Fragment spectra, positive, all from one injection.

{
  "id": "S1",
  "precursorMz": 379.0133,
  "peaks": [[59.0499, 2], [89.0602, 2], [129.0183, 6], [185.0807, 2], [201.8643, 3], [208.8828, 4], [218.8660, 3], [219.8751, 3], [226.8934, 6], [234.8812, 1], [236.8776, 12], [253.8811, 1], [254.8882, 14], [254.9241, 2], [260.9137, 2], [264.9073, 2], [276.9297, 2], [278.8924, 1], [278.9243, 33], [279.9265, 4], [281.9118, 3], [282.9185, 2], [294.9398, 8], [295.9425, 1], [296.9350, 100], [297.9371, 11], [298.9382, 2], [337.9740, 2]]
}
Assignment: No confident formula. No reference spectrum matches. Retention time: 4390 s.

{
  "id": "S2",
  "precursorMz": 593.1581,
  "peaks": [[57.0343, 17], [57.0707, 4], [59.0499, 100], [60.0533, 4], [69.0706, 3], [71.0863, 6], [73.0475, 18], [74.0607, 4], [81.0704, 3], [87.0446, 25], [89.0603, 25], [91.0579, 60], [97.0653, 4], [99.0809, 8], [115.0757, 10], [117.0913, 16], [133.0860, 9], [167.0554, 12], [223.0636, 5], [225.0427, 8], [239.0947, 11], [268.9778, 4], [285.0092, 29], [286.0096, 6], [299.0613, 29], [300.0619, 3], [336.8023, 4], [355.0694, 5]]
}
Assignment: Likely siloxane background ion. Retention time: 4385 s.

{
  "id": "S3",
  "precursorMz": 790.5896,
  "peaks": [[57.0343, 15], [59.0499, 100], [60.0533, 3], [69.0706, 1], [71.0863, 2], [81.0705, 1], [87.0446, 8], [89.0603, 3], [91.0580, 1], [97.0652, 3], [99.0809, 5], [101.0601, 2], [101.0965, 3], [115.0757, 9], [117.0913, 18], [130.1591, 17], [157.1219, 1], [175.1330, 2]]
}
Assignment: Fragments with one fitting formula: 130.1591 C8H20N+, 117.0913 C6H13O2+, 59.0499 C3H7O+. No confident formula. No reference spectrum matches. Retention time: 4381 s.

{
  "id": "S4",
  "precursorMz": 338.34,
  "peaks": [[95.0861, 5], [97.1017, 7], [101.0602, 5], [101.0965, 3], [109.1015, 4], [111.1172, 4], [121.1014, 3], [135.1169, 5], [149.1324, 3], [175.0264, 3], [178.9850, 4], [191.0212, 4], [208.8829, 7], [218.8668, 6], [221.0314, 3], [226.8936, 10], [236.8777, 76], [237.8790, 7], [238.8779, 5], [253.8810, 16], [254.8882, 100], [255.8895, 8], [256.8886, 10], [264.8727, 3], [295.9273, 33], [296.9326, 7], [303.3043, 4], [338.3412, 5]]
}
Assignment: Fragments with one fitting formula: 101.0602 C5H9O2+, 97.1017 C7H13+, 95.0861 C7H11+. No confident formula. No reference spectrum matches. Retention time: 4405 s.

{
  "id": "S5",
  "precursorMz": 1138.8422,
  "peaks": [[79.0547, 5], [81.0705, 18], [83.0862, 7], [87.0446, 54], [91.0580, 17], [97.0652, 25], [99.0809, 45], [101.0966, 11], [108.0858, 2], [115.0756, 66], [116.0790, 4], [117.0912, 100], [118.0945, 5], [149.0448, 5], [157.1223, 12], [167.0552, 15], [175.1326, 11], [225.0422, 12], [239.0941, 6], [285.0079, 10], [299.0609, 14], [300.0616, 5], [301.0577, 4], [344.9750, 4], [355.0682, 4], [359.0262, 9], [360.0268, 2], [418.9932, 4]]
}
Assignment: Fragments with one fitting formula: 117.0912 C6H13O2+, 115.0756 C6H11O2+, 87.0446 C4H7O2+. No confident formula. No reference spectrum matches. Retention time: 4406 s.

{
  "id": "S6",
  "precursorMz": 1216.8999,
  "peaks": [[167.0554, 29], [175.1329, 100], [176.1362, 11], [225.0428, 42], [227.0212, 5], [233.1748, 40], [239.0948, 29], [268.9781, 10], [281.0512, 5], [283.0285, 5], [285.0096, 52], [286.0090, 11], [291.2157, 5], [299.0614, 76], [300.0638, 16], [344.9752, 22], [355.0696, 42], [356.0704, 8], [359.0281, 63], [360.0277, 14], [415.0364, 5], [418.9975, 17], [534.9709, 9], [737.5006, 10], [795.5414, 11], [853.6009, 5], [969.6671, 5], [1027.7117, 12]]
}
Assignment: Likely siloxane background ion. Retention time: 4399 s.

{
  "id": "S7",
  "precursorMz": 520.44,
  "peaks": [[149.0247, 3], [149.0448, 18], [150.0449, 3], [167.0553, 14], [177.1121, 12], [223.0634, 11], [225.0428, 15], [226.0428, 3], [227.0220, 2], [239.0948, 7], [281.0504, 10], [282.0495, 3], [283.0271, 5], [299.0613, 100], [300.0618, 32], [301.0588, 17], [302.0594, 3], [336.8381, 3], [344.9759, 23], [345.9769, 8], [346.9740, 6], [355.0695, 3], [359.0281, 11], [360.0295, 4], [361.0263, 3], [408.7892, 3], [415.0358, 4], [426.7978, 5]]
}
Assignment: Likely siloxane background ion. Retention time: 4396 s.

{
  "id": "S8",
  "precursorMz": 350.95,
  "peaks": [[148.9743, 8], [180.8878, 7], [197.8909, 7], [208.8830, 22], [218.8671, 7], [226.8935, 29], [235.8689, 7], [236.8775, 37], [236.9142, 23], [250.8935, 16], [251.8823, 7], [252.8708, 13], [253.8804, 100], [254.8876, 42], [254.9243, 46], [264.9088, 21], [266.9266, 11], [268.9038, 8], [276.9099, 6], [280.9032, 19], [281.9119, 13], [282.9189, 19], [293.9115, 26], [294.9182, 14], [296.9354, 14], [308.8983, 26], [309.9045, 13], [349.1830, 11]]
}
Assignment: Likely inorganic or metal-containing ion. Retention time: 4389 s.

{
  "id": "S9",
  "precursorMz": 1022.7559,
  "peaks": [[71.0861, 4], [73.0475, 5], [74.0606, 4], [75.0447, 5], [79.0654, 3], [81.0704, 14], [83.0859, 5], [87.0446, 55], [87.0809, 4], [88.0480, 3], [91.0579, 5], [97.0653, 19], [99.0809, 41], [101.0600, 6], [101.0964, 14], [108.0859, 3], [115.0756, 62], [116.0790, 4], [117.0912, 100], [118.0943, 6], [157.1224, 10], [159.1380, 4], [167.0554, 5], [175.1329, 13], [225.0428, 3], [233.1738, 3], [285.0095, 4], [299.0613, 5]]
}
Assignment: Fragments with one fitting formula: 117.0912 C6H13O2+, 115.0756 C6H11O2+, 87.0446 C4H7O2+. No confident formula. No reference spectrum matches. Retention time: 4383 s.

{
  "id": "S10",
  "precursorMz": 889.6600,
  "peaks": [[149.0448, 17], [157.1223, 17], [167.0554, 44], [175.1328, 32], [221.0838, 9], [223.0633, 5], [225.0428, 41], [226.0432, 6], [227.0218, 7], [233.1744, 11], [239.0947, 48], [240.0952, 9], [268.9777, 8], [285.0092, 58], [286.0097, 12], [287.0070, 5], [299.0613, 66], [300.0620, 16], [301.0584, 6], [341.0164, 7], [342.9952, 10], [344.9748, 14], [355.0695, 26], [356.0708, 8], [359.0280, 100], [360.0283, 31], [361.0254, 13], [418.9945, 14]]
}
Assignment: Likely siloxane background ion. Retention time: 4406 s.

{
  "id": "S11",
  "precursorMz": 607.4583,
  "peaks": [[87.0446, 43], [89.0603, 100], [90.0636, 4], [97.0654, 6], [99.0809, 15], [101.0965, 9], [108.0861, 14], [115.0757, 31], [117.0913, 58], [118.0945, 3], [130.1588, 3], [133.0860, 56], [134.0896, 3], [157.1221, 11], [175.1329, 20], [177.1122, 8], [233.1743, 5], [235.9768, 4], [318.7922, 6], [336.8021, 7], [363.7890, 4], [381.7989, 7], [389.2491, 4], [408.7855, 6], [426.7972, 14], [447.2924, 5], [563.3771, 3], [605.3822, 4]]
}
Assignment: Fragments with one fitting formula: 117.0913 C6H13O2+, 89.0603 C4H9O2+, 87.0446 C4H7O2+. Possible markers: 89.0603 (polyethylene glycol unit). No confident formula. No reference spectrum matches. Retention time: 4391 s.

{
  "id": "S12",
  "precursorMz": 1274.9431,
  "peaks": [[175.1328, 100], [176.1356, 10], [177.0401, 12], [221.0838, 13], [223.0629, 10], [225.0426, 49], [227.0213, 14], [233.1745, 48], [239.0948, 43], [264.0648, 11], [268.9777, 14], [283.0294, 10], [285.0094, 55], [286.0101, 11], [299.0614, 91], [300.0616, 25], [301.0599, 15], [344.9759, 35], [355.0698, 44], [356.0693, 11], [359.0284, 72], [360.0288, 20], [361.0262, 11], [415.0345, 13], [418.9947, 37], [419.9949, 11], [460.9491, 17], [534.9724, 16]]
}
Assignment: Likely siloxane background ion. Retention time: 4392 s.

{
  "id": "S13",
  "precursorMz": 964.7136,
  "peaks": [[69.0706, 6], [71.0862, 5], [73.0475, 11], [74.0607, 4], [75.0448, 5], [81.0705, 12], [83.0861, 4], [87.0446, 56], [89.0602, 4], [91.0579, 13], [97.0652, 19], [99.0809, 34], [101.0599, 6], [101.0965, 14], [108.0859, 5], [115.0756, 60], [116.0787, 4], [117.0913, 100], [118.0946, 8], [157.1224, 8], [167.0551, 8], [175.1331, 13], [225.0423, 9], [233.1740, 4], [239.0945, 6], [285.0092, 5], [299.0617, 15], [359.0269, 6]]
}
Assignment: Fragments with one fitting formula: 117.0913 C6H13O2+, 115.0756 C6H11O2+, 87.0446 C4H7O2+. No confident formula. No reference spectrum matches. Retention time: 4382 s.

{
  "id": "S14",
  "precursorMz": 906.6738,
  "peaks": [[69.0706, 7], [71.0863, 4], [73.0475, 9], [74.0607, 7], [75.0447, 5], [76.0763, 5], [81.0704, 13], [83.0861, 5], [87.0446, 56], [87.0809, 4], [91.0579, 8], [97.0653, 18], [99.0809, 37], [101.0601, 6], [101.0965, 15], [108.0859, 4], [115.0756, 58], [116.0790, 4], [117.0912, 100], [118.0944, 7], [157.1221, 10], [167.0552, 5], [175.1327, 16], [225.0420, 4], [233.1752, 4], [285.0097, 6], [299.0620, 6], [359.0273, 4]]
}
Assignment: Fragments with one fitting formula: 117.0912 C6H13O2+, 115.0756 C6H11O2+, 87.0446 C4H7O2+. No confident formula. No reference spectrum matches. Retention time: 4387 s.

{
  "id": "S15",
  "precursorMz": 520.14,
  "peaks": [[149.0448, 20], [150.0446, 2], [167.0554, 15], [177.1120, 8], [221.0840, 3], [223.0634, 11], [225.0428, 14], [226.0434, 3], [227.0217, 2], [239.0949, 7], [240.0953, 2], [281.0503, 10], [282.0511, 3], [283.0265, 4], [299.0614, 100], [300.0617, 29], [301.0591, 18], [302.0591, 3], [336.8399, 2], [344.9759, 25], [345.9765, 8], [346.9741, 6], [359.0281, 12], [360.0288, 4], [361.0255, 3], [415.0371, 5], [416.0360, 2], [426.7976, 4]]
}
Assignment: Likely siloxane background ion. Retention time: 4406 s.

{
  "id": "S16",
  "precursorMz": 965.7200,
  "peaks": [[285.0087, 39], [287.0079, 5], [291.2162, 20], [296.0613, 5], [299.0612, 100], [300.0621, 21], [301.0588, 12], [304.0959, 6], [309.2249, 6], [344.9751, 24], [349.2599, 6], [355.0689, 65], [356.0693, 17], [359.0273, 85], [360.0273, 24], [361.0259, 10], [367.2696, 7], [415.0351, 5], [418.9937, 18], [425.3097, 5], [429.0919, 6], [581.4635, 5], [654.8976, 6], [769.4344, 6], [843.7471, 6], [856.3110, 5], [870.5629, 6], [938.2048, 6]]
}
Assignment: Likely siloxane background ion. Retention time: 4393 s.

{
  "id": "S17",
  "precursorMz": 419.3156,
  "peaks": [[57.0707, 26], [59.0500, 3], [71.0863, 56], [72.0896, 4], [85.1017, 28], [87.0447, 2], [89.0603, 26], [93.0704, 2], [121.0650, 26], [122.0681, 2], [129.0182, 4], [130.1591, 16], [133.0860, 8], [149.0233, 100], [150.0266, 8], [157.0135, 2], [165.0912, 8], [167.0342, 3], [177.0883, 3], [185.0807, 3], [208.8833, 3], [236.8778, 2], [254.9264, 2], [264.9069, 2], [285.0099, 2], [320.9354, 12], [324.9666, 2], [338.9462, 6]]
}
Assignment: Fragments with one fitting formula: 121.0650 C8H9O+, 85.1017 C6H13+, 71.0863 C5H11+. No confident formula. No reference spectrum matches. Retention time: 4388 s.

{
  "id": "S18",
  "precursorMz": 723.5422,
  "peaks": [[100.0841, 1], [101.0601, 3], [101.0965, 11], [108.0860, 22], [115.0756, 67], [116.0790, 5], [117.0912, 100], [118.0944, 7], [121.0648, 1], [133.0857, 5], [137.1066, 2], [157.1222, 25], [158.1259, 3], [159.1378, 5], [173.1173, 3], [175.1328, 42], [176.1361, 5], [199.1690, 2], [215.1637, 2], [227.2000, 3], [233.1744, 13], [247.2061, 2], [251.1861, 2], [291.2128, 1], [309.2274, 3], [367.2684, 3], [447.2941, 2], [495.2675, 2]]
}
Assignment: Fragments with one fitting formula: 117.0912 C6H13O2+, 115.0756 C6H11O2+, 101.0965 C6H13O+. No confident formula. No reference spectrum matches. Retention time: 4382 s.

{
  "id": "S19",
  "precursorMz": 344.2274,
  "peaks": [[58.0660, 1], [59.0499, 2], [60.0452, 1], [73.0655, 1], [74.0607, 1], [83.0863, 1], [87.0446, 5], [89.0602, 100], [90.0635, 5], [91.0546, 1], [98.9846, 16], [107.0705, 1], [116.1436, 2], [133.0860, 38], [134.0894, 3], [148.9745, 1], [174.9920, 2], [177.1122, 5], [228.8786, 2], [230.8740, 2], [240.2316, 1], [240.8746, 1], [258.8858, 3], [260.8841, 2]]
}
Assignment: Fragments with one fitting formula: 89.0602 C4H9O2+. Possible markers: 89.0602 (polyethylene glycol unit). No confident formula. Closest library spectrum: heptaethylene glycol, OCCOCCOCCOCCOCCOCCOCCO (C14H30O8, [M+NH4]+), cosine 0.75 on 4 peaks; too weak to name it. Retention time: 4382 s.

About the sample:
Species: Theonella swinhoei
MS platform: Q Exactive
Preparation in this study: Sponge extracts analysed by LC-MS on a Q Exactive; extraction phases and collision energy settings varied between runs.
Data set: Theonella swinhoei (white chemotype)
